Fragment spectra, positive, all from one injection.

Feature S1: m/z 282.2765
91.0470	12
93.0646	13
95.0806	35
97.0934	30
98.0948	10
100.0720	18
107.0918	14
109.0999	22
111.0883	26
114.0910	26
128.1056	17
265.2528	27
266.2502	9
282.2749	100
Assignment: No formula scored well. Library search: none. It comes off at 1143 s.

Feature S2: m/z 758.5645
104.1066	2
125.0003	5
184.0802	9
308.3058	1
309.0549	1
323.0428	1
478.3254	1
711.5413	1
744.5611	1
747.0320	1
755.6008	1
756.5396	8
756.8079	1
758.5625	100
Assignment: Ion formula probably C42H81NO8P+. It comes off at 1144 s.

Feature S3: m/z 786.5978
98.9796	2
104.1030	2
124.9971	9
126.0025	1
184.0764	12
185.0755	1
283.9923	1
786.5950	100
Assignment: Composition C44H85NO8P+; not identified further. It comes off at 1149 s.

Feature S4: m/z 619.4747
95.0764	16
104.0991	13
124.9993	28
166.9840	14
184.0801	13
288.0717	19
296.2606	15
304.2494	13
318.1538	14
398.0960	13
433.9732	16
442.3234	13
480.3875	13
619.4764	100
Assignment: Ion formula probably C33H68N2O6P+. A better scan would help confirm this. It comes off at 1150 s.

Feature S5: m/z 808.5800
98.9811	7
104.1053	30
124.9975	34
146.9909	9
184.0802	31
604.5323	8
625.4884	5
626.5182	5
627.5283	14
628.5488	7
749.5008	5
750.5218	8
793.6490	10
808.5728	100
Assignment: Ion formula probably C44H84NNaO8P+. It comes off at 1153 s.

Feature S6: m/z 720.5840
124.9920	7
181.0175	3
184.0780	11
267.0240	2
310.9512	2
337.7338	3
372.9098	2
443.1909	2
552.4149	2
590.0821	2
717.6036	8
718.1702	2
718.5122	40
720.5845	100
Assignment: Ion formula probably C40H83NO7P+. It comes off at 1156 s.

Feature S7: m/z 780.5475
104.1082	3 = C5H14NO+
109.0962	6
184.0813	4
416.0992	1
465.2194	2
575.5005	3
597.4645	3
598.4825	3
721.4813	9 = C39H71NaO8P+
722.4743	4 = C38H70NNaO8P+
723.4861	1
739.4779	1
779.0319	2
780.5432	100 = precursor
Assignment: Likely the lipid PC O-34:3;O (C42H80NO8P, [M+Na]+). It comes off at 1159 s.

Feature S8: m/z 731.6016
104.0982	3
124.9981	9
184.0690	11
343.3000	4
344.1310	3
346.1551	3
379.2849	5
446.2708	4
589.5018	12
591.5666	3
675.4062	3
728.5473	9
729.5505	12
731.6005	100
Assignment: Ion formula probably C41H84N2O6P+. A better scan would help confirm this. It comes off at 1166 s.

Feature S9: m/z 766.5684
104.1081	3 = C5H14NO+
124.9972	5
184.0664	3
273.0200	2
341.2967	2
480.3253	4 = C27H47NO4P+
526.3148	2
625.4863	2
626.4745	2
627.5331	20 = C41H71O4+
628.5364	6
629.5409	2
764.5565	3
766.5665	100 = precursor
Assignment: Ion formula probably C44H81NO7P+. A better scan would help confirm this. It comes off at 1173 s.

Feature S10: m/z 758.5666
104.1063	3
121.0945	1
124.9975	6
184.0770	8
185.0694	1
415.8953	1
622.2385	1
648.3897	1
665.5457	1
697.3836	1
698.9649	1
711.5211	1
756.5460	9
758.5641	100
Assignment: Composition C42H81NO8P+; not identified further. It comes off at 1176 s.

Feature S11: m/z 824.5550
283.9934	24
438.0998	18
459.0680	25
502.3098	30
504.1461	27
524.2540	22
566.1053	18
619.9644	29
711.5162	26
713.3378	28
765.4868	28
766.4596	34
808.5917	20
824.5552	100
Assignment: Composition C44H84KNO8P+; not identified further. This ion alone may not settle the call. Much of the strong signal is not assigned to this ion. It comes off at 1178 s.

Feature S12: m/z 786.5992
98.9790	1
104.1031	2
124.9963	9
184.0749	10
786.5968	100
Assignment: Composition C44H85NO8P+; not identified further. It comes off at 1182 s.

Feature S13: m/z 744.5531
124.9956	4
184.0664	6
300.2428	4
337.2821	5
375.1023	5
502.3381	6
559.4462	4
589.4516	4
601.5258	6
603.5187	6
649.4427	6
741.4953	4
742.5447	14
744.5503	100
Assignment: Ion formula probably C41H79NO8P+. It comes off at 1183 s.

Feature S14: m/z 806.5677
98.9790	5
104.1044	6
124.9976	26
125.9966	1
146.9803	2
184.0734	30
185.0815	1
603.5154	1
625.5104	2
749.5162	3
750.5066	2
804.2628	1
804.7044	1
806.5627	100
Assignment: Ion formula probably C44H82NNaO8P+. This ion alone may not settle the call. It comes off at 1203 s.

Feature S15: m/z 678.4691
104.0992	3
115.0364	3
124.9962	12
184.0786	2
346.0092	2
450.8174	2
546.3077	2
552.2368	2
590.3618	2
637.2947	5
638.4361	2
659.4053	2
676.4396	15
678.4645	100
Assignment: Ion formula probably C35H69NO9P+. It comes off at 1204 s.

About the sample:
Source: Homo sapiens
Mass spectrometer: micrOTOF-Q II
Method: reverse phase C18, ESI positive, micrOTOF-Q II
Extract: acetonitrile-methanol (1:1)
Clinical group: COVID-19 (SARS-CoV-2), hospitalized
Material: blood
Data set: Randomized clinical trial for the treatment of moderate to severe cases of the disease caused by the new coronavirus-2019 with chloroquine and placebo versus chloroquine and colchicine
